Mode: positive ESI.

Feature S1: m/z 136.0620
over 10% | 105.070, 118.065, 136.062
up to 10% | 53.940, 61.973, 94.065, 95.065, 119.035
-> Composition C5H6N5+; not identified further. It comes off at 267 s.

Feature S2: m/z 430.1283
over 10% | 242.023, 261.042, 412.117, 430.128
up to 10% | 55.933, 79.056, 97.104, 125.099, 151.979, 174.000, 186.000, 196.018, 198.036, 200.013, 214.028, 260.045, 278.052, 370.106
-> Precursor loses H2O to 412.117. Formula candidates: C17H24N3O8S+, score 0.16. It comes off at 272 s.

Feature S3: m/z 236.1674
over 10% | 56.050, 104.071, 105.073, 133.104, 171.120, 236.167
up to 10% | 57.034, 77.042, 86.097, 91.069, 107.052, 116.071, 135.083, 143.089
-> Formula candidates: C11H26NO2S+, score 0.78. The first would be C11H25NO2S as [M+H]+. Under C11H26NO2S+: fragment formulas: 171.120 C10H19S+, 143.089 C8H15S+, 135.083 C6H15OS+, 133.104 C7H17S+, 107.052 C4H11OS+, 104.071 C4H10NO2+, 57.034 C3H5O+, 56.050 C3H6N+. It comes off at 274 s.

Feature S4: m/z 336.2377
over 10% | 95.086 [C7H11+], 123.080 [C8H11O+], 151.075 [C9H11O2+], 169.086 [C9H13O3+], 187.096, 255.159 [C14H23O4+ (C2H11NO2 lost)], 273.169 [C14H25O5+ (C2H9NO lost)]
up to 10% | 81.070 [C6H9+], 105.070, 141.091 [C8H13O2+]
-> Likely formula C16H30O6 ([M+NH4]+, ion C16H34NO6+). It comes off at 274 s.

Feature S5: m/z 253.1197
over 10% | 69.070 [C5H9+], 98.984 [H4O4P+], 167.047 [C5H12O4P+ (C5H10O lost)], 235.133, 253.120 [C10H22O5P+ (precursor)]
up to 10% | 53.003 [C3HO+], 85.005, 93.070 [C7H9+], 126.159, 139.075 [C8H11O2+], 146.095, 185.081, 217.122, 219.864
-> Best ion formula, uncertain: C10H22O5P+. It comes off at 284 s.
Candidates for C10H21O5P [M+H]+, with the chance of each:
CC(C)(CO)COP1(=O)OCC(C)(C)CO1 (in silico) (0.14)
CCC(OP1(=O)OCC(C)(C)CO1)C(C)O (0.07)
something else (0.79)

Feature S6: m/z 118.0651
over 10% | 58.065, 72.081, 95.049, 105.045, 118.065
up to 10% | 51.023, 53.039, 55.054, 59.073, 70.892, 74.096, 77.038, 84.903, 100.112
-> Composition C8H8N+; not identified further. It comes off at 274 s.

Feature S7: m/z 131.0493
over 10% | 88.004, 97.009, 103.054 [C8H7+ (CO lost)], 131.049 [C9H7O+ (precursor)]
up to 10% | 87.004, 95.049
-> Tentatively Cinnamic acid, O=C(O)C=Cc1ccccc1 (C9H8O2, [M+H-H2O]+). It comes off at 269 s.
Candidates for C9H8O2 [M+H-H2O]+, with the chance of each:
Cinnamic acid, O=C(O)C=Cc1ccccc1 (0.68)
something else (0.32)

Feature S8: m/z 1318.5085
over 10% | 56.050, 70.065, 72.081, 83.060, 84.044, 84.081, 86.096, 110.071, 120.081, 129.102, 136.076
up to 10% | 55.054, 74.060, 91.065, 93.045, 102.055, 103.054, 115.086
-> Small ions: 136.076 C8H10NO+, 129.102 C6H13N2O+, 120.081 C8H10N+, 115.086 C5H11N2O+, 110.071 C5H8N3+, 103.054 C8H7+, 102.055 C4H8NO2+, 93.045 C5H5N2+, 86.096 C5H12N+, 84.081 C5H10N+, 84.044 C4H6NO+, 83.060 C4H7N2+, 74.060 C3H8NO+, 72.081 C4H10N+, 70.065 C4H8N+, 56.050 C3H6N+, 55.054 C4H7+. Possible markers: 120.081 (phenylalanine immonium), 110.071 (histidine immonium), 86.096 (leucine or isoleucine immonium). It comes off at 285 s.

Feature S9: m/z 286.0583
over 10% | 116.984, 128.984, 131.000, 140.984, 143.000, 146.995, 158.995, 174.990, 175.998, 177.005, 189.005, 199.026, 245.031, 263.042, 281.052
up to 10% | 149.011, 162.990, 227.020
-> Reads as nickel adduct ion (NiC11H18NO4+). It comes off at 272 s.

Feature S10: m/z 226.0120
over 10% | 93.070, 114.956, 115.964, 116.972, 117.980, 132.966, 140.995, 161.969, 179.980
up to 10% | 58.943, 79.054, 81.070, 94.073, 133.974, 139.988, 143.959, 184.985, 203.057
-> Likely inorganic or metal-containing ion. It comes off at 265 s.

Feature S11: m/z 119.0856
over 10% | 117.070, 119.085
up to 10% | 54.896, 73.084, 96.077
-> Composition C9H11+; not identified further. It comes off at 264 s.

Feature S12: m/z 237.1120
over 10% | 56.050, 79.054 [C6H7+], 91.054 [C7H7+], 95.049 [C6H7O+], 104.070, 105.070 [C8H9+], 131.085 [C10H11+], 137.059 [C8H9O2+], 141.055 [C7H9O3+ (C6H8O lost)], 149.096 [C10H13O+ (C3H4O3 lost)], 155.085 [C12H11+ (CH6O4 lost)], 173.096 [C12H13O+ (CH2O2 + H2O lost)], 183.080 [C13H11O+ (3 H2O lost)], 191.106 [C12H15O2+ (CH2O2 lost)], 201.091 [C13H13O2+ (2 H2O lost)], 219.101 [C13H15O3+ (H2O lost)], 237.110 [C13H17O4+ (precursor)]
up to 10% | 93.070 [C7H9+]
-> Likely formula C13H16O4 ([M+H]+, ion C13H17O4+). It comes off at 277 s.

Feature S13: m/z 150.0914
over 10% | 72.044 [C3H6NO+ (C6H6 lost)], 105.033 [C7H5O+ (C2H7N lost)], 105.070 [C8H9+ (CH3NO lost)], 150.091 [C9H12NO+ (precursor)]
up to 10% | 95.049 [C6H7O+ (C3H5N lost)], 113.112, 115.918, 131.888
-> Tentatively N,N-dimethylbenzamide, CN(C)C(=O)c1ccccc1 (C9H11NO, [M+H]+). It comes off at 266 s.
Candidates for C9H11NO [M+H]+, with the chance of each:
N,N-dimethylbenzamide, CN(C)C(=O)c1ccccc1 (0.51)
something else (0.49)

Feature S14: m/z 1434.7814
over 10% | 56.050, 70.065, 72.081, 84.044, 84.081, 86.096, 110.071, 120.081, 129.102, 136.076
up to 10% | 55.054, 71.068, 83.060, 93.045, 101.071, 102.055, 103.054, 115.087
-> Small ions: 136.076 C8H10NO+, 129.102 C6H13N2O+, 120.081 C8H10N+, 115.087 C5H11N2O+, 110.071 C5H8N3+, 103.054 C8H7+, 102.055 C4H8NO2+, 101.071 C4H9N2O+, 93.045 C5H5N2+, 86.096 C5H12N+, 84.081 C5H10N+, 84.044 C4H6NO+, 83.060 C4H7N2+, 72.081 C4H10N+, 70.065 C4H8N+, 56.050 C3H6N+, 55.054 C4H7+. Possible markers: 136.076 (tyrosine immonium), 120.081 (phenylalanine immonium), 110.071 (histidine immonium). It comes off at 285 s.

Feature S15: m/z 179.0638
over 10% | 136.022 [C7H6NS+ (C2H5N lost)], 164.040 [C8H8N2S+•], 179.064 [C9H11N2S+ (precursor)]
up to 10% | 55.935, 68.942, 73.028, 105.070 [C8H9+ (CH2N2S lost)], 114.972, 119.086 [C9H11+ (N2S lost)], 128.950, 133.101, 138.951, 145.064, 146.961
-> Likely formula C9H10N2S ([M+H]+, ion C9H11N2S+). It comes off at 264 s.
Candidates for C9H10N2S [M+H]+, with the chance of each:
N,N-dimethyl-1,3-benzothiazol-2-amine, CN(C)c1nc2ccccc2s1 (0.50)
something else (0.50)

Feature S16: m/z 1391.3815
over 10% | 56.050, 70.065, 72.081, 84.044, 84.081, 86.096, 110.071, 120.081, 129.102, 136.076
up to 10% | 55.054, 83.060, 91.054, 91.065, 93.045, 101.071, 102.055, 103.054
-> Small ions: 136.076 C8H10NO+, 129.102 C6H13N2O+, 120.081 C8H10N+, 110.071 C5H8N3+, 103.054 C8H7+, 102.055 C4H8NO2+, 101.071 C4H9N2O+, 93.045 C5H5N2+, 91.054 C7H7+, 86.096 C5H12N+, 84.081 C5H10N+, 84.044 C4H6NO+, 83.060 C4H7N2+, 72.081 C4H10N+, 70.065 C4H8N+, 56.050 C3H6N+, 55.054 C4H7+. Possible markers: 136.076 (tyrosine immonium), 120.081 (phenylalanine immonium), 110.071 (histidine immonium). It comes off at 284 s.

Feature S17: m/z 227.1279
over 10% | 67.054 [C5H7+], 79.054 [C6H7+], 81.070 [C6H9+], 95.085 [C7H11+], 105.070 [C8H9+], 123.080 [C8H11O+], 141.091 [C8H13O2+ (C4H6O2 lost)], 151.075 [C9H11O2+ (C3H8O2 lost)], 162.967, 187.096 [C9H15O4+ (C3H4 lost)], 227.127 [C12H19O4+ (precursor)]
up to 10% | 59.940, 93.070 [C7H9+], 100.112, 116.972, 117.980, 169.086 [C9H13O3+ (C3H6O lost)], 209.117 [C12H17O3+ (H2O lost)]
-> Likely formula C12H18O4 ([M+H]+, ion C12H19O4+). It comes off at 267 s.

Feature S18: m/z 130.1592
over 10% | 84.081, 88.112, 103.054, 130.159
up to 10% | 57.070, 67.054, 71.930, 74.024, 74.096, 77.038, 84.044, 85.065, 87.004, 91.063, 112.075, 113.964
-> Best ion formula, uncertain: C8H20N+. It comes off at 269 s.

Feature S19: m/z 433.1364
over 10% | 116.984, 131.000, 158.995, 174.990, 177.006, 189.005, 199.026, 245.031, 263.042 [C13H8N2NaO3+], 281.052 [C13H10N2NaO4+], 415.125 [C22H20N2NaO5+ (H2O lost)], 433.136 [C22H22N2NaO6+ (precursor)]
up to 10% | 143.000, 149.011, 156.979, 170.995, 173.010, 175.997
-> Best ion formula, uncertain: C22H22N2NaO6+. Another ion of the same compound would help confirm this. It comes off at 272 s.

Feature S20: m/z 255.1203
over 10% | 69.070 [C5H9+], 79.054 [C6H7+], 81.070 [C6H9+], 95.085 [C7H11+], 105.070 [C8H9+], 123.080 [C8H11O+], 151.075 [C9H11O2+], 169.086 [C9H13O3+ (C2H7NaO2 lost)], 187.096 [C9H15O4+ (C2H5NaO lost)], 255.120 [C11H20NaO5+ (precursor)]
up to 10% | 55.018, 67.054 [C5H7+], 93.070 [C7H9+], 97.065 [C6H9O+], 125.059 [C7H9O2+], 141.091 [C8H13O2+]
-> [M+Na]+ of C11H20O5; a weak lead is 8-(3-hydroxypropoxy)-8-oxooctanoic acid, O=C(O)CCCCCCC(=O)OCCCO or something close to it. Another ion of the same compound would help confirm this. It comes off at 274 s.

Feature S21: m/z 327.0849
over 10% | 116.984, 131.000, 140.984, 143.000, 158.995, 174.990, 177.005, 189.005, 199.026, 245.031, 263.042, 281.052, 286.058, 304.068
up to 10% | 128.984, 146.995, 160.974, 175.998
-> Reads as nickel adduct ion (NiC13H21N2O4+). It comes off at 272 s.

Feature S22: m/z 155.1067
over 10% | 67.054 [C5H7+ (C4H8O2 lost)], 72.937, 81.070 [C6H9+ (C3H6O2 lost)], 90.948, 95.085 [C7H11+ (C2H4O2 lost)], 109.101 [C8H13+ (CH2O2 lost)], 113.964, 125.059 [C7H9O2+ (C2H6 lost)], 131.974, 155.106 [C9H15O2+ (precursor)]
up to 10% | 55.018 [C3H3O+], 79.054 [C6H7+ (C3H8O2 lost)], 83.049 [C5H7O+ (C4H8O lost)], 91.054 [C7H7+ (C2H8O2 lost)], 93.070 [C7H9+ (C2H6O2 lost)], 111.044 [C6H7O2+ (C3H8 lost)], 119.086 [C9H11+ (2 H2O lost)], 137.096 [C9H13O+ (H2O lost)]
-> Likely formula C9H14O2 ([M+H]+, ion C9H15O2+). It comes off at 264 s.

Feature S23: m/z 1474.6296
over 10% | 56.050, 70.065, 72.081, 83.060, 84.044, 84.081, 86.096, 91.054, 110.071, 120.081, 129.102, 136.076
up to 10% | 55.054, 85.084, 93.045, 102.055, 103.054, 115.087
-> Small ions: 136.076 C8H10NO+, 129.102 C6H13N2O+, 120.081 C8H10N+, 115.087 C5H11N2O+, 110.071 C5H8N3+, 103.054 C8H7+, 102.055 C4H8NO2+, 93.045 C5H5N2+, 91.054 C7H7+, 86.096 C5H12N+, 84.081 C5H10N+, 84.044 C4H6NO+, 83.060 C4H7N2+, 72.081 C4H10N+, 70.065 C4H8N+, 56.050 C3H6N+, 55.054 C4H7+. Possible markers: 136.076 (tyrosine immonium), 120.081 (phenylalanine immonium), 110.071 (histidine immonium). It comes off at 285 s.

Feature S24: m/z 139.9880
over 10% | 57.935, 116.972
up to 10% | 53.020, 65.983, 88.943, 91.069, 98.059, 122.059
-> Likely inorganic or metal-containing ion. A better scan would help confirm this. It comes off at 271 s.

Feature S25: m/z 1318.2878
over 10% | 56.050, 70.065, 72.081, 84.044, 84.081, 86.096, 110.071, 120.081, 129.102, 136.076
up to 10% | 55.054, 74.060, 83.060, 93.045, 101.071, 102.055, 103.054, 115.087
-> Small ions: 136.076 C8H10NO+, 129.102 C6H13N2O+, 120.081 C8H10N+, 115.087 C5H11N2O+, 110.071 C5H8N3+, 103.054 C8H7+, 102.055 C4H8NO2+, 93.045 C5H5N2+, 86.096 C5H12N+, 84.081 C5H10N+, 84.044 C4H6NO+, 83.060 C4H7N2+, 74.060 C3H8NO+, 72.081 C4H10N+, 70.065 C4H8N+, 56.050 C3H6N+, 55.054 C4H7+. Possible markers: 136.076 (tyrosine immonium), 120.081 (phenylalanine immonium), 110.071 (histidine immonium). It comes off at 285 s.

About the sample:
Organism or sample type: Mus musculus
Instrument: Q Exactive
Material: blood serum
Extract: 70% methanol
Study: BAAT knockout mouse metabolome
